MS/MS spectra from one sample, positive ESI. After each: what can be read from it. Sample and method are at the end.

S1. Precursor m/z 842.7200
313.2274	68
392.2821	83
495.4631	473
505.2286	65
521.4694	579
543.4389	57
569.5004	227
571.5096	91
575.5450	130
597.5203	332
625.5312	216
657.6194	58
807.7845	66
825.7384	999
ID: Ion formula C53H96NO6+; adduct and structure open. This scan alone may not settle the call. It comes off at 64.3 min.

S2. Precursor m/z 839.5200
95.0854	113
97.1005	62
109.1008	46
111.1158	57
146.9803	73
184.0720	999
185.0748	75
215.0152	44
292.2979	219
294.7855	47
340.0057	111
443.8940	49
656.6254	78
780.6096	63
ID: Small ions: 111.1158 C8H15+, 97.1005 C7H13+, 95.0854 C7H11+. Formula: undetermined. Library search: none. It comes off at 64.4 min.

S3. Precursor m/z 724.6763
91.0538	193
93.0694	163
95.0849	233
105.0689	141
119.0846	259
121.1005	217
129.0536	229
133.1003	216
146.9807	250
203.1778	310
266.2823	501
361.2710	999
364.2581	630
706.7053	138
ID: Ion formula probably C45H90NO5+. This scan alone may not settle the call. (p = 0.73). It comes off at 64.4 min.
Annotated peaks: 91.0538: C7H7+; 93.0694: C7H9+; 95.0849: C7H11+; 105.0689: C8H9+; 119.0846: C9H11+; 121.1005: C9H13+; 129.0536: C6H9O3+; 133.1003: C10H13+; 203.1778: C15H23+; 266.2823: C18H36N+; 361.2710: C23H37O3+

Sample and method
Species: Homo sapiens
Instrument: LTQ Orbitrap Velos
Preparation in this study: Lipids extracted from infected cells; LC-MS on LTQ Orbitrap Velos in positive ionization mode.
Run details: dose: MOI 5; treatment: icSARS-CoV delta ORF6 mutant infection; strain: 2B4; material: cells; time: 0 h post-infection; method: lipidomics, positive ionization, LTQ Orbitrap Velos
Project: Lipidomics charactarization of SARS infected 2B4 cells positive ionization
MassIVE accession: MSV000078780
